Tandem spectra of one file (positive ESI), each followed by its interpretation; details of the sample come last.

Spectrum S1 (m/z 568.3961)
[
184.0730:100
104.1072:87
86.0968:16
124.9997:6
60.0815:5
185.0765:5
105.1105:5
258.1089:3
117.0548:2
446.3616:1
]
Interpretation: By mass alone: 104.1072 C5H14NO+, 86.0968 C5H12N+, 60.0815 C3H10N+. Commonly read as 104.1072 (choline), though other structures fit. It comes off at 16.2 min.

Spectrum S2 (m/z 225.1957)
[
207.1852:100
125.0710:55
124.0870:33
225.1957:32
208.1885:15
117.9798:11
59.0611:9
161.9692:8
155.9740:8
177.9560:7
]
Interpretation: By mass alone: 125.0710 C6H9N2O+. It comes off at 16.2 min.

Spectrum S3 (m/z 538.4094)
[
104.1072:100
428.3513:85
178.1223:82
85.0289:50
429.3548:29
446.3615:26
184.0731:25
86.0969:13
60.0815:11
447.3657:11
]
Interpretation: By mass alone: 104.1072 C5H14NO+, 86.0969 C5H12N+, 85.0289 C4H5O2+. Commonly read as 104.1072 (choline), 85.0289 (the acylcarnitine marker), though other structures fit. It comes off at 16.2 min.

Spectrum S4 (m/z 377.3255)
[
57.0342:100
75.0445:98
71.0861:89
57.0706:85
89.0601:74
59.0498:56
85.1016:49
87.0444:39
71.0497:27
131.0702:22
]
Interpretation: By mass alone: 131.0702 C6H11O3+, 89.0601 C4H9O2+, 87.0444 C4H7O2+, 85.1016 C6H13+, 75.0445 C3H7O2+, 71.0861 C5H11+, 71.0497 C4H7O+, 59.0498 C3H7O+, 57.0342 C3H5O+. Commonly read as 89.0601 (polyethylene glycol unit), though other structures fit. It comes off at 16.1 min.

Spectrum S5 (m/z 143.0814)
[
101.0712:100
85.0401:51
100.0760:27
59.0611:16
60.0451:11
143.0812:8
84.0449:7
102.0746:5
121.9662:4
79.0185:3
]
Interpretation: By mass alone: 101.0712 C4H9N2O+, 100.0760 C5H10NO+, 85.0401 C3H5N2O+, 84.0449 C4H6NO+. It comes off at 16.3 min.

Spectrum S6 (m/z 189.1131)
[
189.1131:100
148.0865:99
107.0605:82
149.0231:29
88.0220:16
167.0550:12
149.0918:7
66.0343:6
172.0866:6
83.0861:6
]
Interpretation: By mass alone: 107.0605 C6H7N2+, 83.0861 C6H11+, 66.0343 C4H4N+. It comes off at 16.1 min.

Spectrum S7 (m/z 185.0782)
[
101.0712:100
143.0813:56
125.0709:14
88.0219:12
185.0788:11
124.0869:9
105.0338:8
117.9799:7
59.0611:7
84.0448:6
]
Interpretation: By mass alone: 125.0709 C6H9N2O+, 124.0869 C6H10N3+. It comes off at 16.2 min.

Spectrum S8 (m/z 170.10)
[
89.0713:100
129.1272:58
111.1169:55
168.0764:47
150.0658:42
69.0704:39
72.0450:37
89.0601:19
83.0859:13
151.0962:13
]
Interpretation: By mass alone: 111.1169 C8H15+, 89.0713 C3H9N2O+, 83.0859 C6H11+, 69.0704 C5H9+. It comes off at 16.1 min.

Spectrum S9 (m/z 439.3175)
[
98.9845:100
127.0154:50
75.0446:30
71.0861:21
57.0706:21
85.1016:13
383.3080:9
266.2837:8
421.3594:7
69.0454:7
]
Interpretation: By mass alone: 85.1016 C6H13+, 75.0446 C3H7O2+, 71.0861 C5H11+, 69.0454 C3H5N2+. It comes off at 16.1 min.

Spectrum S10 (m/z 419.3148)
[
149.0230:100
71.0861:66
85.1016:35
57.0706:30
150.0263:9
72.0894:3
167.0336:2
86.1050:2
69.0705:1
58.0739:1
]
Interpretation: By mass alone: 85.1016 C6H13+, 71.0861 C5H11+. It comes off at 16.1 min.

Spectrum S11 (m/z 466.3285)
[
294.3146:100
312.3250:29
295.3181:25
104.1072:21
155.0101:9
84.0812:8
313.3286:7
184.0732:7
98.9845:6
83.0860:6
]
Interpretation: By mass alone: 104.1072 C5H14NO+, 84.0812 C5H10N+, 83.0860 C6H11+. Commonly read as 104.1072 (choline), though other structures fit. It comes off at 16.1 min.

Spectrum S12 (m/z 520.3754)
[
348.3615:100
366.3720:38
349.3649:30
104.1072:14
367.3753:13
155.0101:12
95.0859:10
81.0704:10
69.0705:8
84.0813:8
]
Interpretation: By mass alone: 104.1072 C5H14NO+, 95.0859 C7H11+, 84.0813 C5H10N+, 81.0704 C6H9+, 69.0705 C5H9+. It comes off at 16.3 min.

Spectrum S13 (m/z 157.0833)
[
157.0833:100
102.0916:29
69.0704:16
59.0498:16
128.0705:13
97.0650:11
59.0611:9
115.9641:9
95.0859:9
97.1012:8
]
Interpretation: By mass alone: 128.0705 C6H10NO2+, 59.0498 C3H7O+. It comes off at 16.3 min.

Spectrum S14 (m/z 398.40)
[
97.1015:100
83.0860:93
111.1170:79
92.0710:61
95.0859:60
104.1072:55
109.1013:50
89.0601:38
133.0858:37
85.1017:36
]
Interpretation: By mass alone: 133.0858 C6H13O3+, 111.1170 C8H15+, 109.1013 C8H13+, 104.1072 C5H14NO+, 97.1015 C7H13+, 95.0859 C7H11+, 92.0710 C3H10NO2+, 89.0601 C4H9O2+, 85.1017 C6H13+, 83.0860 C6H11+. Commonly read as 133.0858 (polyethylene glycol unit), 104.1072 (choline), 89.0601 (polyethylene glycol unit), though other structures fit. It comes off at 16.4 min.

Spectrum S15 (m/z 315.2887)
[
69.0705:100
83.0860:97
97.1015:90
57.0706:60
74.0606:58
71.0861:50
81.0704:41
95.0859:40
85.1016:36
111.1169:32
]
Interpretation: By mass alone: 111.1169 C8H15+, 97.1015 C7H13+, 95.0859 C7H11+, 85.1016 C6H13+, 83.0860 C6H11+, 81.0704 C6H9+, 74.0606 C3H8NO+, 71.0861 C5H11+, 69.0705 C5H9+. It comes off at 16.4 min.

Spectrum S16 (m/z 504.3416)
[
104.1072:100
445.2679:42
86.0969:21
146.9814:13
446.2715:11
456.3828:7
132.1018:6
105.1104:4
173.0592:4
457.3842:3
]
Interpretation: By mass alone: 132.1018 C6H14NO2+, 104.1072 C5H14NO+, 86.0969 C5H12N+. Commonly read as 104.1072 (choline), though other structures fit. It comes off at 16.3 min.

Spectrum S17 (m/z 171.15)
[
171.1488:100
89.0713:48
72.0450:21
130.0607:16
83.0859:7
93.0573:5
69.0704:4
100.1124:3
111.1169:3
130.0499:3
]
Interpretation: By mass alone: 111.1169 C8H15+, 100.1124 C6H14N+, 89.0713 C3H9N2O+, 83.0859 C6H11+, 72.0450 C3H6NO+, 69.0704 C5H9+. It comes off at 16.3 min.

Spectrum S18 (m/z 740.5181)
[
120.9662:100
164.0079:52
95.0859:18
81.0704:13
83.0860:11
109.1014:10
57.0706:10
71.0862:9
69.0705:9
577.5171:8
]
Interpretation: By mass alone: 109.1014 C8H13+, 95.0859 C7H11+, 83.0860 C6H11+, 81.0704 C6H9+, 71.0862 C5H11+, 69.0705 C5H9+. It comes off at 16.3 min.

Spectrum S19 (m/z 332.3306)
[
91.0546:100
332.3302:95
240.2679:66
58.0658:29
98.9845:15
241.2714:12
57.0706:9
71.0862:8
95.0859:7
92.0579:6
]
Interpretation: By mass alone: 95.0859 C7H11+, 91.0546 C7H7+, 71.0862 C5H11+. Commonly read as 91.0546 (benzyl or tropylium), though other structures fit. It comes off at 16.2 min.

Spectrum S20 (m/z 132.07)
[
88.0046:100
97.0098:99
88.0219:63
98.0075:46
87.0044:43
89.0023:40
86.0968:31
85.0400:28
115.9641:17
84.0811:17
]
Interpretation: By mass alone: 86.0968 C5H12N+, 84.0811 C5H10N+. Commonly read as 86.0968 (leucine or isoleucine immonium), 84.0811 (lysine or pipecolate immonium), though other structures fit. It comes off at 16.2 min.

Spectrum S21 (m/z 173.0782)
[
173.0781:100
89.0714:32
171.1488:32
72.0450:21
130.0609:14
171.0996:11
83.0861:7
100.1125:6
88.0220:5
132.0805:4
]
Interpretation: Unassigned. It comes off at 16.3 min.

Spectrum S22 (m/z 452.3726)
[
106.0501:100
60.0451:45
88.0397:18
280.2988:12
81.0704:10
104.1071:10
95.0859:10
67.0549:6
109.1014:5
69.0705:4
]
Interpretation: By mass alone: 109.1014 C8H13+, 106.0501 C3H8NO3+, 104.1071 C5H14NO+, 95.0859 C7H11+, 88.0397 C3H6NO2+, 81.0704 C6H9+, 67.0549 C5H7+, 60.0451 C2H6NO+. It comes off at 16.3 min.

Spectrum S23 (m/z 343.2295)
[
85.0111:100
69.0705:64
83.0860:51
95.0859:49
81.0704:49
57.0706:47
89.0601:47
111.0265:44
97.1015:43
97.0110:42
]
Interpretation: By mass alone: 97.1015 C7H13+, 95.0859 C7H11+, 89.0601 C4H9O2+, 83.0860 C6H11+, 81.0704 C6H9+, 69.0705 C5H9+. Commonly read as 89.0601 (polyethylene glycol unit), though other structures fit. It comes off at 16.3 min.

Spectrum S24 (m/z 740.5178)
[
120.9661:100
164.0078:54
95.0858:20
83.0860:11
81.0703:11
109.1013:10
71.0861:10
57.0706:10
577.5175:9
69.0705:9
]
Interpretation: By mass alone: 109.1013 C8H13+, 95.0858 C7H11+, 83.0860 C6H11+, 81.0703 C6H9+, 71.0861 C5H11+, 69.0705 C5H9+, 57.0706 C4H9+. It comes off at 16.1 min.

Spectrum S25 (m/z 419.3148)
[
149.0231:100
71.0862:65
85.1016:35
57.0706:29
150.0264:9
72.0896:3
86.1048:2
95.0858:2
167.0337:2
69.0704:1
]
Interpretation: By mass alone: 85.1016 C6H13+, 71.0862 C5H11+. It comes off at 16.3 min.

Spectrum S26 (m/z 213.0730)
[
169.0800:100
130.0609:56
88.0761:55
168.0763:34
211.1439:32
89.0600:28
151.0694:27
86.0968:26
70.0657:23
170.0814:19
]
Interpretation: By mass alone: 89.0600 C4H9O2+. Commonly read as 89.0600 (polyethylene glycol unit), though other structures fit. It comes off at 16.3 min.

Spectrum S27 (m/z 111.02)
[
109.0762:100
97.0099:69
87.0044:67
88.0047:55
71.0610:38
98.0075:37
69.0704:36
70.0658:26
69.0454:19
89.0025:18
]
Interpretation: No annotation. It comes off at 16.3 min.

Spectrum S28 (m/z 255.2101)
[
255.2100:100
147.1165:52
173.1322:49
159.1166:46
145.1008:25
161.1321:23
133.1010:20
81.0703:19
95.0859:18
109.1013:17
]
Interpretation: By mass alone: 133.1010 C10H13+, 109.1013 C8H13+, 95.0859 C7H11+, 81.0703 C6H9+. It comes off at 16.3 min.

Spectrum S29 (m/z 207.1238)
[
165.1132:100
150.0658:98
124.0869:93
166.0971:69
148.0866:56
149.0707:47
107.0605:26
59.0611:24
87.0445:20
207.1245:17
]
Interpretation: By mass alone: 124.0869 C6H10N3+, 107.0605 C6H7N2+, 87.0445 C4H7O2+, 59.0611 C2H7N2+. It comes off at 16.3 min.

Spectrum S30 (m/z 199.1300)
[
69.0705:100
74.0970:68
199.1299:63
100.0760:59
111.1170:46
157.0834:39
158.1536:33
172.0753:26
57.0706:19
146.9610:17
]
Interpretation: Unassigned. It comes off at 16.2 min.

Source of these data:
Organism or sample type: Nostoc punctiforme
Instrument: Q Exactive
Preparation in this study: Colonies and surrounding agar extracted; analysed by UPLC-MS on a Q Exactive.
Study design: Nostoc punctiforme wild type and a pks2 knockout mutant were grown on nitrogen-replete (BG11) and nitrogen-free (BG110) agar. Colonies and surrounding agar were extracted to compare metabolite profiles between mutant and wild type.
Extract: colony and surrounding agar
Genotype: wild type
Medium: BG11 agar (with nitrogen)
Strain: ATCC 29133 (PCC 73102)
Data set: Nostoc punctiforme ATCC 29133
